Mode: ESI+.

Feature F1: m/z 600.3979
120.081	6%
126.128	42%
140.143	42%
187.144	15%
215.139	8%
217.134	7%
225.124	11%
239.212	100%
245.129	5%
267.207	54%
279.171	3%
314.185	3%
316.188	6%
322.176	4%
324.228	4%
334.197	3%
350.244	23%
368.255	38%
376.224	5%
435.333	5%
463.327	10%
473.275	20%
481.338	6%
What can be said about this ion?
Small ions: 140.143 C9H18N+, 126.128 C8H16N+, 120.081 C8H10N+. It comes off at 400 s.

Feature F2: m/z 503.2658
72.080	3%
86.096	3%
120.080	3%
124.112	100% <C8H14N+>
140.143	7% <C9H18N+>
174.128	16% <C12H16N+>
197.165	15% <C11H21N2O+>
225.160	25% <C12H21N2O2+>
231.149	10% <C14H19N2O+>
259.145	4%
271.181	19% <C17H23N2O+>
299.176	3%
317.187	3%
372.229	3%
406.213	9% <C24H28N3O3+ (C5H7NO lost)>
503.266	12% <precursor>
Annotation?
Best ion formula, uncertain: C29H35N4O4+. It comes off at 402 s.

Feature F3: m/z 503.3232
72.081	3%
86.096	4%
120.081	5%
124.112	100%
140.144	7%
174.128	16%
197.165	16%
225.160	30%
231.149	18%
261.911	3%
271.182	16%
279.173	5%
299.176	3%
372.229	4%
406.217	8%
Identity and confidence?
Small ions: 174.128 C12H16N+, 140.144 C9H18N+, 124.112 C8H14N+. Formula candidates: C27H43N4O5+ 0.15. It comes off at 403 s.

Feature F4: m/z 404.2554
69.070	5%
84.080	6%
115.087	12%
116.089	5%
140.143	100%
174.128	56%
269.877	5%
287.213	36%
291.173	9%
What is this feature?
Formula candidates: C22H34N3O4+ 0.68. The first would be C22H33N3O4 as [M+H]+. If C22H34N3O4+: main product ions: 287.213 C18H27N2O+, 174.128 C12H16N+, 140.143 C9H18N+, 115.087 C5H11N2O+, 84.080 C5H10N+, 69.070 C5H9+. It comes off at 403 s.

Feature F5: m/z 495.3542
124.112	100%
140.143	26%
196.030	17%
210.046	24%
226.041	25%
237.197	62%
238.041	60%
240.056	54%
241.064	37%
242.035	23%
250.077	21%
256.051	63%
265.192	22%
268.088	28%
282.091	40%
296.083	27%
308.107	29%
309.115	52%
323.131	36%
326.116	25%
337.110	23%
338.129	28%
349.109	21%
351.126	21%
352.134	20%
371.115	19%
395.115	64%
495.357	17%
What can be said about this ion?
Small ions: 140.143 C9H18N+, 124.112 C8H14N+. It comes off at 404 s.

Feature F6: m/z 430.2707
124.112	100% <C8H14N+>
174.128	16% <C12H16N+>
271.181	14% <C17H23N2O+>
333.218	10% <C19H29N2O3+ (C5H7NO lost)>
430.271	12% <precursor>
What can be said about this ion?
Likely formula C24H35N3O4 ([M+H]+, ion C24H36N3O4+). Likely class: Carboxylic acids and derivatives. It comes off at 407 s.

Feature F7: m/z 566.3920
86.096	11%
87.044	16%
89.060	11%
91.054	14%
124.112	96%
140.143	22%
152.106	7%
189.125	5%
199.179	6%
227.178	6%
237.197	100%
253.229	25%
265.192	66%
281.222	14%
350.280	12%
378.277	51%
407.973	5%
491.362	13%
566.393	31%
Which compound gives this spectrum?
Small ions: 140.143 C9H18N+, 124.112 C8H14N+, 91.054 C7H7+, 89.060 C4H9O2+, 87.044 C4H7O2+, 86.096 C5H12N+. It comes off at 408 s.

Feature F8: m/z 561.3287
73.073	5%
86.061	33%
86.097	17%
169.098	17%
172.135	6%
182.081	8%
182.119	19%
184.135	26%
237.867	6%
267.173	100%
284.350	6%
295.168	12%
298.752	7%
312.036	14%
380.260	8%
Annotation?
Small ions: 86.097 C5H12N+, 86.061 C4H8NO+. Often a marker: 86.097 (leucine or isoleucine immonium); isomers are possible. It comes off at 409 s.

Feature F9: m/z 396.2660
86.096	28% <C5H12N+>
134.097	19% <C9H12N+>
219.150	100% <C13H19N2O+>
337.939	6%
396.266	17% <precursor>
Identity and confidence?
Likely formula C24H33N3O2 ([M+H]+, ion C24H34N3O2+). It comes off at 413 s.

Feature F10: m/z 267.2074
57.070	7% <C4H9+>
67.054	5% <C5H7+>
69.070	15% <C5H9+>
70.065	9% <C4H8N+>
72.081	16% <C4H10N+>
84.081	100% <C5H10N+>
86.096	87% <C5H12N+>
92.983	8%
110.071	10%
112.076	6% <C6H10NO+>
114.037	5%
114.091	22% <C6H12NO+>
115.087	7% <C5H11N2O+>
118.032	8%
122.010	6%
123.079	10%
124.076	40% <C7H10NO+>
124.087	11%
126.128	5% <C8H16N+>
138.128	14% <C9H16N+>
147.059	13%
154.123	21% <C9H16NO+>
156.139	10% <C9H18NO+>
166.123	78% <C10H16NO+>
208.170	15% <C13H22NO+ (C2H5NO lost)>
222.186	27% <C14H24NO+ (CH3NO lost)>
239.213	21% <C14H27N2O+ (CO lost)>
267.208	12% <precursor>
What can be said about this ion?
Likely formula C15H26N2O2 ([M+H]+, ion C15H27N2O2+). It comes off at 416 s.

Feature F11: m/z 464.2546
124.112	100% <C8H14N+>
174.128	20% <C12H16N+>
271.181	17% <C17H23N2O+>
367.202	9% <C22H27N2O3+ (C5H7NO lost)>
464.254	11% <precursor>
Annotation?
Likely formula C27H33N3O4 ([M+H]+, ion C27H34N3O4+). Likely class: Carboxylic acids and derivatives. It comes off at 417 s.

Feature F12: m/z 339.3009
60.902	5%
70.065	100% <C4H8N+>
71.986	6%
81.070	10% <C6H9+>
88.076	26% <C4H10NO+>
95.085	10% <C7H11+>
205.056	6%
208.171	12%
251.215	6%
290.693	6%
292.267	17%
321.292	11%
Which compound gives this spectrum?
Best ion formula, uncertain: C20H39N2O2+. It comes off at 417 s.

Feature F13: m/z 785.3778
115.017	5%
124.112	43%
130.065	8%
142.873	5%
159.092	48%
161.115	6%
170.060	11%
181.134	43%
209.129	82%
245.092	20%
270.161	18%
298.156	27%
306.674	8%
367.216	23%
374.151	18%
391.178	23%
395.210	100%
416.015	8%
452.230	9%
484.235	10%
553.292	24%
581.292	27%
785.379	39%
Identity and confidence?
Small ions: 159.092 C10H11N2+, 130.065 C9H8N+, 124.112 C8H14N+. Often a marker: 159.092 (tryptophan immonium); isomers are possible. It comes off at 418 s.

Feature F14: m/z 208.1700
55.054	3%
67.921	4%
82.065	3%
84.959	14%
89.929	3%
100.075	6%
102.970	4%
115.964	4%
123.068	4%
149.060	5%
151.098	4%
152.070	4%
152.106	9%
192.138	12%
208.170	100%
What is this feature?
Likely formula C13H21NO ([M+H]+, ion C13H22NO+). It comes off at 424 s.

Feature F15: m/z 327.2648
69.070	4% <C5H9+>
70.065	3%
84.081	10% <C5H10N+>
86.097	100% <C5H12N+>
116.071	6% <C5H10NO2+>
125.097	8% <C8H13O+>
126.129	4% <C8H16N+>
130.087	5% <C6H12NO2+>
142.124	12%
154.160	6%
197.167	6%
209.203	5%
210.188	4%
227.214	14%
253.194	11%
327.267	5% <precursor>
Best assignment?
Likely formula C18H34N2O3 ([M+H]+, ion C18H35N2O3+). It comes off at 430 s.

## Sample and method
Organism or sample type: Burkholderia
MS platform: Orbitrap ID-X
Medium: M20
Method: Orbitrap ID-X LC-MS/MS
Extract: butanol
Data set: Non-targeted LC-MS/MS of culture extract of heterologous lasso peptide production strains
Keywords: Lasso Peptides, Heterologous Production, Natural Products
